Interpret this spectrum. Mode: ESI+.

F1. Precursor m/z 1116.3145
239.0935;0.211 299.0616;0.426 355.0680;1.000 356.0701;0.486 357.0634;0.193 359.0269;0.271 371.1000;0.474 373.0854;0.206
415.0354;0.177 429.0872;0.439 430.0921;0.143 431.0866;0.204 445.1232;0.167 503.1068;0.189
Reads as siloxane background ion. Estimated probability 0.95. Retention 610 s.

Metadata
Acquired on: maXis
Run type: standard
Method: C18 reversed phase, ESI, maXis Q-TOF
Project: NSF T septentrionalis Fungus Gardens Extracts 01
